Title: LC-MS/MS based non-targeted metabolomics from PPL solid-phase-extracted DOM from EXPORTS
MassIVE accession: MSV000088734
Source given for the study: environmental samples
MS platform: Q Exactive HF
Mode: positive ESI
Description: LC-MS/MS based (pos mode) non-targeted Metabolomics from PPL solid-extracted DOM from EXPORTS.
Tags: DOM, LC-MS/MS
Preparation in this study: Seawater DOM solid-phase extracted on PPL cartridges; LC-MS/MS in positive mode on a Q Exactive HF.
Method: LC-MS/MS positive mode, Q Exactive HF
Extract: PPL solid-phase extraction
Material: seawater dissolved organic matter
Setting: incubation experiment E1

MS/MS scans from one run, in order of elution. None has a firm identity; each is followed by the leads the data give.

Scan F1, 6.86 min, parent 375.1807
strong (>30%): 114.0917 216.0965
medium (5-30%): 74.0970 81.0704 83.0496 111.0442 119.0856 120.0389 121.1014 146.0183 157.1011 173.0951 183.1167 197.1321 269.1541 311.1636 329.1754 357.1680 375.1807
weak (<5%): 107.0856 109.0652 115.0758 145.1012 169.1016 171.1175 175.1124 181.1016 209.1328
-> The ion is C21H27O6+. A better scan would help confirm this. Much of the strong signal is not assigned to this ion.

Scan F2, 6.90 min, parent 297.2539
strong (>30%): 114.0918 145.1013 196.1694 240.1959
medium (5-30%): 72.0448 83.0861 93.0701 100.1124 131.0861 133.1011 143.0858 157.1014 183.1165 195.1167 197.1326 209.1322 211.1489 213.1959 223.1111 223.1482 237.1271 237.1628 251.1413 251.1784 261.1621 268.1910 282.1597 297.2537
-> Tentative composition C17H33N2O2+. This ion alone may not settle the call.
Assigned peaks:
m/z 72.0448 C3H6NO+
m/z 83.0861 C6H11+
m/z 93.0701 C7H9+
m/z 100.1124 C6H14N+
m/z 114.0918 C6H12NO+
m/z 131.0861 C10H11+
m/z 133.1011 C10H13+
m/z 143.0858 C11H11+
m/z 145.1013 C11H13+
m/z 157.1014 C12H13+
m/z 196.1694 C12H22NO+
m/z 213.1959 C12H25N2O+ loss of C5H8O
m/z 240.1959 C14H26NO2+ loss of C3H7N
m/z 297.2537 C17H33N2O2+ precursor

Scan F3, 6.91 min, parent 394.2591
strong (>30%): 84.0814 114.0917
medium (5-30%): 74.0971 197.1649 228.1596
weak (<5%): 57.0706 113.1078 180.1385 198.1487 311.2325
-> Tentative composition C22H36NO5+.
Assigned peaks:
m/z 74.0971 C4H12N+
m/z 84.0814 C5H10N+
m/z 114.0917 C6H12NO+
m/z 228.1596 C12H22NO3+

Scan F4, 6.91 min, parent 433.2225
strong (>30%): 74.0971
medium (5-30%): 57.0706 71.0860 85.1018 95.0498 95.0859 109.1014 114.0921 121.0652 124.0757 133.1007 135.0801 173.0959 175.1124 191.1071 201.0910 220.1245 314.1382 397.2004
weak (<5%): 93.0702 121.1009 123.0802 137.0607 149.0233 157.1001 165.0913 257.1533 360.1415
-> Tentative composition C24H33O7+. Much of the strong signal is not assigned to this ion.

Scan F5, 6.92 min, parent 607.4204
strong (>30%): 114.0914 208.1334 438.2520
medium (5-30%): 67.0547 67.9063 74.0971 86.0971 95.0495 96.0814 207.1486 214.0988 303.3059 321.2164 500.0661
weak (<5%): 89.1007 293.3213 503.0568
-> Small ions: 114.0914 C6H12NO+, 96.0814 C6H10N+, 95.0495 C6H7O+, 86.0971 C5H12N+, 74.0971 C4H12N+, 67.0547 C5H7+.

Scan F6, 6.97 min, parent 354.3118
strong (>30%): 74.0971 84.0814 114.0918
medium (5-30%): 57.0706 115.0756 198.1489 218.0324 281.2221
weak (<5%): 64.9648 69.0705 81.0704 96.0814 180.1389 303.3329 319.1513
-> Candidate ion formulas, none certain: C20H40N3O2+, score 0.75. If right, neutral C20H39N3O2, [M+H]+. Under C20H40N3O2+: fragment formulas: 198.1489 C11H20NO2+, 115.0756 C6H11O2+, 114.0918 C6H12NO+, 84.0814 C5H10N+, 74.0971 C4H12N+, 57.0706 C4H9+.

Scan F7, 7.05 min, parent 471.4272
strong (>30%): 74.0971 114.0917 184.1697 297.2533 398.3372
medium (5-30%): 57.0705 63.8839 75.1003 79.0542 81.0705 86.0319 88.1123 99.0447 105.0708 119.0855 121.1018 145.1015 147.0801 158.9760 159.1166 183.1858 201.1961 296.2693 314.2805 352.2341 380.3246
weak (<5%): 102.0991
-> Small ions: 145.1015 C11H13+, 121.1018 C9H13+, 119.0855 C9H11+, 114.0917 C6H12NO+, 99.0447 C5H7O2+, 88.1123 C5H14N+, 81.0705 C6H9+, 79.0542 C6H7+, 74.0971 C4H12N+, 57.0705 C4H9+.

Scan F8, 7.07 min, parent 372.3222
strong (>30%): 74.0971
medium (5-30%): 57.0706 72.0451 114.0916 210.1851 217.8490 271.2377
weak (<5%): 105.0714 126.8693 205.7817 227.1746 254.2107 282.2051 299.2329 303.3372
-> Small ions: 114.0916 C6H12NO+, 74.0971 C4H12N+, 72.0451 C3H6NO+. Candidate ion formulas, none certain: C20H42N3O3+, score 0.40.

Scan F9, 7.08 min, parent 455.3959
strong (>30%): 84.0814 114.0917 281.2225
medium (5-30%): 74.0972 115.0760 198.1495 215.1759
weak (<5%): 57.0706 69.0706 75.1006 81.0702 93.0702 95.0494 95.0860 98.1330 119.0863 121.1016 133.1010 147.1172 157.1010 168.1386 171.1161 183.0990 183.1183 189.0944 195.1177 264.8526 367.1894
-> Small ions: 115.0760 C6H11O2+, 114.0917 C6H12NO+, 84.0814 C5H10N+.

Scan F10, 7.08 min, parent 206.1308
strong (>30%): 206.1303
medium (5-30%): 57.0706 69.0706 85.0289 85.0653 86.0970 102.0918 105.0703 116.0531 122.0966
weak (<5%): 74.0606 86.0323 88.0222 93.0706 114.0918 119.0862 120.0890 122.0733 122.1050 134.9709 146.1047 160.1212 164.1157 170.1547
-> Small ions: 170.1547 C10H20NO+, 122.0966 C8H12N+, 119.0862 C9H11+, 114.0918 C6H12NO+, 105.0703 C8H9+, 102.0918 C5H12NO+, 93.0706 C7H9+, 86.0970 C5H12N+, 85.0653 C5H9O+, 74.0606 C3H8NO+, 69.0706 C5H9+.

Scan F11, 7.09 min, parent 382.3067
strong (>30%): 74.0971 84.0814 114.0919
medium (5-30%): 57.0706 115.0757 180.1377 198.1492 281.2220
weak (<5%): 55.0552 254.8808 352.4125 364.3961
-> Candidate ion formulas, none certain: C21H40N3O3+, score 0.83. If right, neutral C21H39N3O3, [M+H]+. Under C21H40N3O3+: main product ions: 198.1492 C11H20NO2+, 115.0757 C6H11O2+, 114.0919 C6H12NO+, 84.0814 C5H10N+, 74.0971 C4H12N+, 57.0706 C4H9+.

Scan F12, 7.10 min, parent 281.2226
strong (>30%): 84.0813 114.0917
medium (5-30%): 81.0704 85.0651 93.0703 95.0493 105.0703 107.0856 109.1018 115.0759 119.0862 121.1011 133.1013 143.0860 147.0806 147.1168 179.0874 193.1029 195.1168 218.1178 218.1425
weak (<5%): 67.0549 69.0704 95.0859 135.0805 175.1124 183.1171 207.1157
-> Tentative composition C16H29N2O2+.
Assigned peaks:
m/z 67.0549 C5H7+
m/z 69.0704 C5H9+
m/z 81.0704 C6H9+
m/z 84.0813 C5H10N+
m/z 85.0651 C5H9O+
m/z 93.0703 C7H9+
m/z 95.0493 C6H7O+
m/z 95.0859 C7H11+
m/z 105.0703 C8H9+
m/z 107.0856 C8H11+
m/z 109.1018 C8H13+
m/z 114.0917 C6H12NO+
m/z 115.0759 C6H11O2+
m/z 119.0862 C9H11+
m/z 121.1011 C9H13+
m/z 133.1013 C10H13+
m/z 135.0805 C9H11O+
m/z 143.0860 C11H11+
m/z 147.0806 C10H11O+
m/z 147.1168 C11H15+

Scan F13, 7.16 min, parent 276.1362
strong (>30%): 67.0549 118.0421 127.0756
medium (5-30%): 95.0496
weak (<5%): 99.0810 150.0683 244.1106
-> Candidate ion formulas, none certain: C12H23NO4P+, score 0.59. Under C12H23NO4P+: fragment formulas: 95.0496 C6H7O+, 67.0549 C5H7+.

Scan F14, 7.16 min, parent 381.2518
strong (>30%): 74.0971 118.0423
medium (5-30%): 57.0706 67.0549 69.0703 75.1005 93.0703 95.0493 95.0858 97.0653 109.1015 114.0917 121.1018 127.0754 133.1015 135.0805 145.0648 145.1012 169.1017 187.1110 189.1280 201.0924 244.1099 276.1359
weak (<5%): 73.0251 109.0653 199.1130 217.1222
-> Small ions: 169.1017 C13H13+, 145.1012 C11H13+, 135.0805 C9H11O+, 133.1015 C10H13+, 127.0754 C7H11O2+, 121.1018 C9H13+, 114.0917 C6H12NO+, 109.1015 C8H13+, 97.0653 C6H9O+, 95.0858 C7H11+, 95.0493 C6H7O+, 93.0703 C7H9+, 74.0971 C4H12N+, 69.0703 C5H9+, 67.0549 C5H7+.

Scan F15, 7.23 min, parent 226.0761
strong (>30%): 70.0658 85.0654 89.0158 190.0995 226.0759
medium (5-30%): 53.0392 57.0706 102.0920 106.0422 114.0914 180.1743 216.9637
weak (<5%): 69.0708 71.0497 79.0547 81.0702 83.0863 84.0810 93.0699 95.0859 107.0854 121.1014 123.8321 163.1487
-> Losses from the precursor: HCl to 190.0995. Small ions: 114.0914 C6H12NO+, 102.0920 C5H12NO+, 85.0654 C5H9O+, 71.0497 C4H7O+, 70.0658 C4H8N+, 53.0392 C4H5+.

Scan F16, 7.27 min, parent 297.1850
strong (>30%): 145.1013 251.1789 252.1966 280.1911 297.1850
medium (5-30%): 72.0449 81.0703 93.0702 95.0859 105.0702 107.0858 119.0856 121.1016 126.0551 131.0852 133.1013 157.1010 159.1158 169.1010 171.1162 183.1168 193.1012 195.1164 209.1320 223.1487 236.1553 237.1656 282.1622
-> The ion is C20H25O2+.

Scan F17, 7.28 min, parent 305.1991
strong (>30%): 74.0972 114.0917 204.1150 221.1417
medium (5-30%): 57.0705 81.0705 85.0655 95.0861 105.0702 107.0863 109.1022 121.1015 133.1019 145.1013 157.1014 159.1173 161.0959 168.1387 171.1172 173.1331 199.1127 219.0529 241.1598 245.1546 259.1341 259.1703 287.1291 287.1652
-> Small ions: 173.1331 C13H17+, 171.1172 C13H15+, 168.1387 C10H18NO+, 159.1173 C12H15+, 157.1014 C12H13+, 145.1013 C11H13+, 133.1019 C10H13+, 121.1015 C9H13+, 114.0917 C6H12NO+, 107.0863 C8H11+, 105.0702 C8H9+, 95.0861 C7H11+, 85.0655 C5H9O+, 81.0705 C6H9+, 74.0972 C4H12N+, 57.0705 C4H9+.

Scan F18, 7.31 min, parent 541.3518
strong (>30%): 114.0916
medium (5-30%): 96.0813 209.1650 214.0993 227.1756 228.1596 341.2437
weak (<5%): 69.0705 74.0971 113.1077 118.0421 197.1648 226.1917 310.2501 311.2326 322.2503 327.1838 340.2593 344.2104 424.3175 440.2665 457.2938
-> Small ions: 114.0916 C6H12NO+, 96.0813 C6H10N+.

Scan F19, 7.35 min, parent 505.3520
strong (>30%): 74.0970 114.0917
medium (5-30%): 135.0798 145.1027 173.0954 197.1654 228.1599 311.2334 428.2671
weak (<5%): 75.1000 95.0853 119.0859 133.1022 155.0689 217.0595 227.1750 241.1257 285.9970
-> Small ions: 114.0917 C6H12NO+, 74.0970 C4H12N+.
